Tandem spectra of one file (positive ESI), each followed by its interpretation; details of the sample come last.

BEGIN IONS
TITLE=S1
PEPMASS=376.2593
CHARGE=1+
57.0708 38 C4H9+
179.0532 7
180.0564 6 C11H6N3+ (loss of C10H28O3)
209.1292 8 C11H17N2O2+ (loss of C10H17NO)
211.0791 5
212.0827 4
275.1762 6 C16H23N2O2+ (loss of C5H11NO)
292.2025 8 C16H26N3O2+ (loss of C5H8O)
293.1867 7 C16H25N2O3+ (loss of C5H9N)
302.1868 14 C17H24N3O2+ (loss of C4H10O)
320.1401 4
344.1764 29
359.2000 36
376.2606 100 precursor
END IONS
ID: [M+H]+ of C21H33N3O3; best candidate, uncertain: CC(C)(C)C(=O)Nc1cc(NC(=O)C(C)(C)C)cc(NC(=O)C(C)(C)C)c1. RT = 2.8 min.
Chance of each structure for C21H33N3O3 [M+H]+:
- CC(C)(C)C(=O)Nc1cc(NC(=O)C(C)(C)C)cc(NC(=O)C(C)(C)C)c1 0.55
- not listed 0.45

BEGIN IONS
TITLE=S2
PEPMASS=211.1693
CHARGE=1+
55.0551 44 C4H7+ (loss of C9H16O2)
57.0708 61 C4H9+ (loss of C9H14O2)
67.0551 56 C5H7+ (loss of C8H16O2)
69.0707 38 C5H9+ (loss of C8H14O2)
81.0706 59 C6H9+ (loss of C7H14O2)
83.0863 38 C6H11+ (loss of C7H12O2)
93.0706 23 C7H9+ (loss of C6H14O2)
95.0862 100 C7H11+ (loss of C6H12O2)
97.1018 25 C7H13+ (loss of C6H10O2)
109.1018 54 C8H13+ (loss of C5H10O2)
119.0860 24
133.1017 26 C10H13+ (loss of C3H10O2)
175.1486 50 C13H19+ (loss of 2 H2O)
193.1591 23 C13H21O+ (loss of H2O)
END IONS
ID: Probably FA 13:1;O, C13H24O3, as [M+H-H2O]+. RT = 2.7 min

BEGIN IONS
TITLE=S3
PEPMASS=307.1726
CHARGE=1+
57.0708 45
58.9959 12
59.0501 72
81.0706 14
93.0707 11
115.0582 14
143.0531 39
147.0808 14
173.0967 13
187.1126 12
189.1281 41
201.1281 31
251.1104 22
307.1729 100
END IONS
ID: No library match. Tentative formulas, best first: C18H27O2S+ 0.80. If C18H27O2S+: assigned ions: 201.1281 C14H17O+, 189.1281 C13H17O+, 187.1126 C13H15O+, 173.0967 C12H13O+, 147.0808 C10H11O+, 143.0531 C7H11OS+, 115.0582 C6H11S+, 93.0707 C7H9+, 81.0706 C6H9+, 59.0501 C3H7O+, 58.9959 C2H3S+, 57.0708 C4H9+. Neutral losses: C4H8 to 251.1104. RT = 2.8 min

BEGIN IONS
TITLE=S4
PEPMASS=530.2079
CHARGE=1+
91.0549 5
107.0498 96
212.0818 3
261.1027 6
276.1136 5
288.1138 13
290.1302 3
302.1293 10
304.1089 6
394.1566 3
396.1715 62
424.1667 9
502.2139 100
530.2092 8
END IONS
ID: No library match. Tentative formulas, best first: C33H28N3O4+ 0.16. Fragments with one fitting formula: 107.0498 C7H7O+, 91.0549 C7H7+. RT = 2.8 min

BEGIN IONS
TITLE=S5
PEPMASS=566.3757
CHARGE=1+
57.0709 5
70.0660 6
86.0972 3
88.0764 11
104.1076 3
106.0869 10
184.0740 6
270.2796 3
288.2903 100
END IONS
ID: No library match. Formula: undetermined. Fragments with one fitting formula: 106.0869 C4H12NO2+, 88.0764 C4H10NO+, 70.0660 C4H8N+, 57.0709 C4H9+. RT = 2.7 min

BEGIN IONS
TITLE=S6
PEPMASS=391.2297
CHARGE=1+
57.0707 6 C4H9+
69.0455 4 C3H5N2+
71.0863 6 C5H11+
149.0238 60 C8H5O3+
167.0343 5 C8H7O4+
177.0889 100
207.0995 44
221.1147 4
245.1113 6
283.1518 35
301.1628 3
END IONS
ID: [M+H]+ of C15H30N6O6, probably Hexa(methoxymethyl)melamine, COCN(COC)c1nc(N(COC)COC)nc(N(COC)COC)n1. RT = 2.6 min.
Chance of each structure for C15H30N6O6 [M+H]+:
- Hexa(methoxymethyl)melamine, COCN(COC)c1nc(N(COC)COC)nc(N(COC)COC)n1 0.78
- not listed 0.22

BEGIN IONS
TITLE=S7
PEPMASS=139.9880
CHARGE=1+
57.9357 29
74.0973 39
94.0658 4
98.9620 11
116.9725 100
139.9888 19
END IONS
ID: Likely inorganic or metal-containing ion. A better scan would help confirm this. RT = 2.6 min

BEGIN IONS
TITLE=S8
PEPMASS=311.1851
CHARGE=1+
57.0708 25 C4H9+
83.0499 6 C5H7O+
111.0446 19 C6H7O2+
125.0601 6 C7H9O2+ (loss of C10H18O3)
153.0550 18 C8H9O3+ (loss of C9H18O2)
163.1121 4
181.0499 5 C9H9O4+ (loss of C8H18O)
181.1227 8 C11H17O2+ (loss of C6H10O3)
191.1072 12 C12H15O2+ (loss of C5H12O3)
209.1177 100 C12H17O3+ (loss of C5H10O2)
237.1125 82
255.1231 29 C13H19O5+ (loss of C4H8)
293.1752 13 C17H25O4+ (loss of H2O)
311.1857 14 precursor
END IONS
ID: C17H27O5+; most likely C17H26O5 as [M+H]+. No structure assigned. RT = 2.8 min

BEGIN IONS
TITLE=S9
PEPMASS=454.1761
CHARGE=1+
91.0549 14 C7H7+
107.0498 96 C7H7O+
183.0810 20 C13H11O+
197.0716 12 C12H9N2O+
212.0824 5 C12H10N3O+
261.1028 35 C17H13N2O+ (loss of C10H11NO3)
287.1055 10 C15H15N2O4+ (loss of C12H9N)
288.1136 28 C18H14N3O+ (loss of C9H10O3)
300.1137 10 C19H14N3O+ (loss of C8H10O3)
316.1088 8 C19H14N3O2+ (loss of C8H10O2)
352.1328 5 C19H18N3O4+ (loss of C8H6)
394.1556 61 C25H20N3O2+ (loss of C2H4O2)
422.1507 53 C26H20N3O3+ (loss of CH4O)
454.1770 100 precursor
END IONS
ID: C27H24N3O4+; most likely C27H23N3O4 as [M+H]+. No structure assigned. RT = 2.8 min.
Chance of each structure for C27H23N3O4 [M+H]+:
- COC1(Cc2ccc(O)cc2)N=C2C(Cc3ccccc3)=NC(c3ccc(O)cc3)=CN2C1=O (in silico) 0.20
- not listed 0.80

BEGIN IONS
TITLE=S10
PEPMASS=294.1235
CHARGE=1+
72.0816 4
91.0549 4 C7H7+
119.0497 4 C8H7O+ (loss of C9H9N3O)
120.0449 6 C7H6NO+ (loss of C10H10N2O)
130.0656 5 C9H8N+ (loss of C8H8N2O2)
148.0397 4 C8H6NO2+ (loss of C9H10N2)
161.0714 6 C9H9N2O+ (loss of C8H7NO)
188.0824 25 C10H10N3O+ (loss of C7H6O)
189.0664 4 C10H9N2O2+ (loss of C7H7N)
216.0773 14 C11H10N3O2+ (loss of C6H6)
249.1030 3 C16H13N2O+ (loss of CH3NO)
276.1136 13 C17H14N3O+ (loss of H2O)
277.1217 10 C17H15N3O+•
294.1242 100 precursor
END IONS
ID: [M+H]+ of C17H15N3O2; best candidate, uncertain: 4-(6-benzyl-4-hydroxy-5-iminopyrazin-2-yl)phenol, N=c1c(Cc2ccccc2)nc(-c2ccc(O)cc2)cn1O. RT = 2.5 min.
Chance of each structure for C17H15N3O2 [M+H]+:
- 4-(6-benzyl-4-hydroxy-5-iminopyrazin-2-yl)phenol, N=c1c(Cc2ccccc2)nc(-c2ccc(O)cc2)cn1O 0.56
- N=c1c(Cc2ccccc2)nc(-c2cccc(O)c2)cn1O (in silico) 0.03
- not listed 0.41

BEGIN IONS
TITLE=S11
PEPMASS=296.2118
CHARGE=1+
67.0551 1 C5H7+
94.0658 1 C6H8N+
122.0968 3 C8H12N+ (loss of C11H14N2)
134.0367 4
139.9884 1
147.0921 14 C9H11N2+ (loss of C10H15N)
150.1282 3 C10H16N+ (loss of C9H10N2)
175.1236 8 C11H15N2+ (loss of C8H11N)
252.1499 13 C16H18N3+ (loss of C3H8)
254.0336 1
264.0170 2
266.1657 2 C17H20N3+ (loss of C2H6)
282.0277 1
296.2127 100 precursor
END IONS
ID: Ion formula probably C19H26N3+. RT = 2.7 min.
Chance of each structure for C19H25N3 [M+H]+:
- CCNc1ccc(C(=N)c2ccc(N(CC)CC)cc2)cc1 (in silico) 0.12
- CCN(CC)c1ccc(C(=N)c2ccc(N(C)C)cc2)cc1 0.06
- not listed 0.82

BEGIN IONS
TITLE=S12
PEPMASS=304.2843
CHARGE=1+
56.0504 14 C3H6N+
57.0708 23 C4H9+
58.0660 10 C3H8N+
60.0453 3 C2H6NO+
71.0863 16 C5H11+
74.0609 15 C3H8NO+
85.1019 7 C6H13+
86.0608 3 C4H8NO+
88.0764 11 C4H10NO+
113.0603 4 C6H9O2+ (loss of C11H29NO)
118.0868 6 C5H12NO2+ (loss of C12H26O)
122.0817 25 C4H12NO3+ (loss of C13H26)
256.2639 5
304.2851 100 precursor
END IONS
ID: C17H38NO3+; most likely C17H37NO3 as [M+H]+. No structure assigned. Class: Organonitrogen compounds. RT = 2.7 min.
Chance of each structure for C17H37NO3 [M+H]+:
- N,N-bis(2-hydroxyethyl)tridecan-1-amine oxide, CCCCCCCCCCCCC[N+]([O-])(CCO)CCO 0.49
- not listed 0.51

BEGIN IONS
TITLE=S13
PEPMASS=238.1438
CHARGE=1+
109.0654 9 C7H9O+ (loss of C6H11NO2)
119.0861 3
125.0158 23
136.1125 14 C9H14N+ (loss of C4H6O3)
137.0965 5 C9H13O+ (loss of C4H7NO2)
148.0760 4
163.0312 3
178.1232 100 C11H16NO+ (loss of C2H4O2)
179.0628 8
207.0576 5
220.0892 9
238.1442 88 precursor
END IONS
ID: C13H20NO3+; most likely C13H19NO3 as [M+H]+. No structure assigned. Class: Azoles. RT = 2.7 min

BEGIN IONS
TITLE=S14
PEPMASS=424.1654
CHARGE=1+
91.0549 16 C7H7+ benzyl/tropylium
107.0498 5 C7H7O+ hydroxybenzyl
115.0548 6 C9H7+
144.0449 6 C9H6NO+
187.0746 3
224.0825 9 C13H10N3O+
261.1029 10 C17H13N2O+ (loss of C9H9NO2)
275.1189 3
302.1294 91 C19H16N3O+ (loss of C7H6O2)
330.1244 12 C20H16N3O2+ (loss of C6H6O)
424.1665 100 precursor
END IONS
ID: [M+H]+ of C26H21N3O3, probably coelenterazine, Oc1ccc(Cc2nc3c(Cc4ccccc4)nc(-c4ccc(O)cc4)cn3c2O)cc1. RT = 2.5 min.
Chance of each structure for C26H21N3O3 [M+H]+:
- coelenterazine, Oc1ccc(Cc2nc3c(Cc4ccccc4)nc(-c4ccc(O)cc4)cn3c2O)cc1 0.80
- not listed 0.20

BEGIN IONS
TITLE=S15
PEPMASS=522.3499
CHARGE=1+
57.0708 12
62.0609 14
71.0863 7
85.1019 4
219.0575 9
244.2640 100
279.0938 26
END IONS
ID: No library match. Formula: undetermined. Fragments with one fitting formula: 71.0863 C5H11+, 62.0609 C2H8NO+, 57.0708 C4H9+. RT = 2.7 min

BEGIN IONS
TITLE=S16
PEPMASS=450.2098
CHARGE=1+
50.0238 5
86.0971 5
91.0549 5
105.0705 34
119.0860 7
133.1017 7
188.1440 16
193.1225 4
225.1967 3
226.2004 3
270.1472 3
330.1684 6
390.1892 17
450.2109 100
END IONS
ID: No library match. Formula: undetermined. Fragments with one fitting formula: 133.1017 C10H13+, 119.0860 C9H11+, 105.0705 C8H9+, 91.0549 C7H7+, 86.0971 C5H12N+. RT = 2.8 min

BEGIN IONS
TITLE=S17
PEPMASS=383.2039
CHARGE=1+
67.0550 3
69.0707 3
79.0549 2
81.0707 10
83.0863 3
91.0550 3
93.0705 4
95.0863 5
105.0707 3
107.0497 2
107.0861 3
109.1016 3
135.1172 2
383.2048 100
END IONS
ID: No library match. Formula: undetermined. Fragments with one fitting formula: 135.1172 C10H15+, 109.1016 C8H13+, 107.0861 C8H11+, 107.0497 C7H7O+, 105.0707 C8H9+, 95.0863 C7H11+, 93.0705 C7H9+, 91.0550 C7H7+, 83.0863 C6H11+, 81.0707 C6H9+, 79.0549 C6H7+, 69.0707 C5H9+, 67.0550 C5H7+. RT = 2.6 min

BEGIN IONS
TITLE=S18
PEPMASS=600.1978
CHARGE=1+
91.0550 8 C7H7+
107.0498 3
224.0823 6 C13H10N3O+
261.1028 5 C17H13N2O+
302.1294 55 C19H16N3O+
330.1243 15 C20H16N3O2+
424.1666 100 C26H22N3O3+ (loss of C6H8O6)
END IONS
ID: Tentatively O=C(O)C1OC(Oc2c(Cc3ccc(O)cc3)nc3c(Cc4ccccc4)nc(-c4ccc(O)cc4)cn23)C(O)C(O)C1O or a related isomer (C32H29N3O9, [M+H]+). RT = 2.5 min.
Chance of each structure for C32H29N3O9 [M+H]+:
- O=C(O)C1OC(Oc2c(Cc3ccc(O)cc3)nc3c(Cc4ccccc4)nc(-c4ccc(O)cc4)cn23)C(O)C(O)C1O 0.39
- not listed 0.61

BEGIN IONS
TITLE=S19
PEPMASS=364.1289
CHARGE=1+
79.0550 22 C6H7+
91.0549 4 C7H7+
107.0861 24 C8H11+
115.0549 7 C9H7+
132.0449 6 C8H6NO+
158.0601 4 C10H8NO+
199.0509 23 C11H7N2O2+ (loss of C9H11NO2)
226.0615 19 C12H8N3O2+ (loss of C8H10O2)
244.0724 9 C12H10N3O3+ (loss of C8H8O)
261.1027 20 C17H13N2O+ (loss of C3H5NO3)
276.1138 5 C17H14N3O+ (loss of C3H4O3)
287.1496 5
304.1085 100
364.1299 60 precursor
END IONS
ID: C20H18N3O4+; most likely C20H17N3O4 as [M+H]+. No structure assigned. A better scan would help confirm this. RT = 2.7 min

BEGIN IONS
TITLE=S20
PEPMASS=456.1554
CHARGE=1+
91.0549 9 C7H7+
107.0498 100 C7H7O+
134.0606 15 C8H8NO+
173.0715 7 C10H9N2O+
200.0825 10 C11H10N3O+
261.1028 22 C17H13N2O+ (loss of C9H9NO4)
278.1293 17 C17H16N3O+ (loss of C9H6O4)
288.1136 21 C18H14N3O+ (loss of C8H8O4)
290.1292 8
306.1241 20
334.1190 13
338.1140 21
394.1555 14
412.1663 16 C25H22N3O3+ (loss of CO2)
END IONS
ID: C26H22N3O5+; most likely C26H21N3O5 as [M+H]+. No structure assigned. RT = 2.6 min.
Chance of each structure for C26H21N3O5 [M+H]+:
- c2-hydroperoxy-coelenterazine, O=C1N2C=C(c3ccc(O)cc3)N=C(Cc3ccccc3)C2=NC1(Cc1ccc(O)cc1)OO 0.27
- coelenterazine dioxetanone, O=C1OOC1(Cc1ccc(O)cc1)Nc1ncc(-c2ccc(O)cc2)nc1Cc1ccccc1 0.25
- not listed 0.48

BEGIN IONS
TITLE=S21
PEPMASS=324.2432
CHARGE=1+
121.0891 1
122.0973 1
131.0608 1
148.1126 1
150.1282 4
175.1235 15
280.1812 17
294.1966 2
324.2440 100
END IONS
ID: Composition C21H30N3+; not identified further. RT = 2.7 min

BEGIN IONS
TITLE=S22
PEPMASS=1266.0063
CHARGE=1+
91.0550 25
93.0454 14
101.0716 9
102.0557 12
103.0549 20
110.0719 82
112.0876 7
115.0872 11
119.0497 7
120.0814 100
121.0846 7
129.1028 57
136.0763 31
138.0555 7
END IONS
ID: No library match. Formula: undetermined. Fragments with one fitting formula: 136.0763 C8H10NO+, 120.0814 C8H10N+, 115.0872 C5H11N2O+, 112.0876 C5H10N3+, 110.0719 C5H8N3+, 103.0549 C8H7+, 102.0557 C4H8NO2+, 101.0716 C4H9N2O+, 93.0454 C5H5N2+, 91.0550 C7H7+. RT = 2.5 min

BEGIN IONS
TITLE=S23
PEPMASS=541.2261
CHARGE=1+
67.0550 6 C5H7+
79.0551 8 C6H7+
81.0706 7 C6H9+
91.0549 13 C7H7+
105.0704 8 C8H9+
117.0704 16 C9H9+
129.0703 8 C10H9+
131.0860 39 C10H11+
145.1016 16 C11H13+
159.1174 15 C12H15+
173.0968 8 C12H13O+
421.1848 7 C20H30NaO8+ (loss of C4H8O4)
481.2053 23 C22H34NaO10+ (loss of C2H4O2)
541.2270 100 precursor
END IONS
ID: C24H38NaO12+; most likely C24H38O12 as [M+Na]+. No structure assigned. RT = 2.8 min.
Chance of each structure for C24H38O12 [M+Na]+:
- (3,5,7,9,11-pentaacetyloxy-10-methylundecyl) acetate, CC(=O)OCCC(CC(CC(CC(OC(C)=O)C(C)COC(C)=O)OC(C)=O)OC(C)=O)OC(C)=O 0.13
- CC(=O)OCCC(CC(CC(CC(CC(C)OC(C)=O)OC(C)=O)OC(C)=O)OC(C)=O)OC(C)=O (in silico) 0.09
- not listed 0.78

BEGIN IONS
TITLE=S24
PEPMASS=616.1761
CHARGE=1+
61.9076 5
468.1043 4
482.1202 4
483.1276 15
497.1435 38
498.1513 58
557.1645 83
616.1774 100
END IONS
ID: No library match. Tentative formulas, best first: C40H26NO6+ 0.11. RT = 2.8 min

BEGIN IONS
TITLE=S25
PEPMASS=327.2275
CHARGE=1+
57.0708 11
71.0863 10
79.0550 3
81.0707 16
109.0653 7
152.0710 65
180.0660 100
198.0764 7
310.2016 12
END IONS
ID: C17H31N2O4+; most likely C17H27NO4 as [M+NH4]+. No structure assigned. RT = 2.7 min

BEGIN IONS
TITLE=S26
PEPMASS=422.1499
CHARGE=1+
85.0292 14 C4H5O2+
91.0550 9 C7H7+ benzyl/tropylium
107.0498 32 C7H7O+
155.0110 6
183.0810 19 C13H11O+
184.0738 7
197.0719 6 C12H9N2O+
261.1028 9 C17H13N2O+ (loss of C9H7NO2)
287.1055 6
288.1138 12 C18H14N3O+ (loss of C8H6O2)
300.1140 8 C19H14N3O+ (loss of C7H6O2)
352.1335 5
394.1555 37
422.1509 100 precursor
END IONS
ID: [M+H]+ of C26H19N3O3, probably dehydrocoelenterazine, O=C1C(=Cc2ccc(O)cc2)N=C2C(Cc3ccccc3)=NC(c3ccc(O)cc3)=CN12. RT = 2.9 min.
Chance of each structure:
- dehydrocoelenterazine, O=C1C(=Cc2ccc(O)cc2)N=C2C(Cc3ccccc3)=NC(c3ccc(O)cc3)=CN12 as [M+H]+ 0.85
- C2-hydroxy-coelenterazine, O=C1[n+]2cc(-c3ccc(O)cc3)nc(Cc3ccccc3)c2NC1(O)Cc1ccc(O)cc1 as [M+H-H2O]+ 0.03
- not listed 0.12

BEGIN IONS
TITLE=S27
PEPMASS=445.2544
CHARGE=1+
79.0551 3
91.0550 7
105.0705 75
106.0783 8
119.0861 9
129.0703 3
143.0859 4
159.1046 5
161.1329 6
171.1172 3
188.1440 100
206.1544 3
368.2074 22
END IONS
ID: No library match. Tentative formulas, best first: C21H37N2O8+ 0.44. Fragments with one fitting formula: 161.1329 C12H17+, 119.0861 C9H11+, 105.0705 C8H9+, 91.0550 C7H7+. RT = 2.8 min

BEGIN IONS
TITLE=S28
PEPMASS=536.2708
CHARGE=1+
67.0551 17 C5H7+
79.0550 15 C6H7+
81.0706 15 C6H9+
91.0549 27 C7H7+
105.0705 22 C8H9+
117.0704 43 C9H9+
129.0704 15 C10H9+
131.0860 88 C10H11+
145.1016 31 C11H13+
159.1173 100 C12H15+
173.0965 21 C12H13O+
184.0740 10 C9H12O4+•
219.1386 67 C14H19O2+
459.2238 11 C22H35O10+ (loss of C2H7NO2)
END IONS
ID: C24H42NO12+; most likely C24H38O12 as [M+NH4]+. No structure assigned. RT = 2.8 min

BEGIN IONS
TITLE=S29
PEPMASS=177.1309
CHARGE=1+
57.0708 100 C4H9+ (loss of C5H12OS)
65.0064 7 CH5OS+ (loss of C8H16)
71.0863 88 C5H11+ (loss of C4H10OS)
79.0551 4
91.0550 6
93.0706 4
107.0497 4
117.0705 11
131.0860 13
142.0780 9
153.9375 4
159.0809 5
161.0962 4
177.1307 67 precursor
END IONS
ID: C9H21OS+; most likely C9H20OS as [M+H]+. No structure assigned. RT = 2.7 min

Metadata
Source: Mus musculus
Instrument: Q Exactive Plus
Preparation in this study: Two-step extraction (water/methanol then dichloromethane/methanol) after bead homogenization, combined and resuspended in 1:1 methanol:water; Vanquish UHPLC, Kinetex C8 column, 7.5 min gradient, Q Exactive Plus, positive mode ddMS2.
Sample: treatment: influenza A virus infection; health: influenza; extract: methanol-water then dichloromethane-methanol; latitude and longitude as deposited: 35.19 N, 97.44 W; method: C8 reverse phase, positive polarity, ddMS2, Q Exactive Plus; material: lung tissue
Project: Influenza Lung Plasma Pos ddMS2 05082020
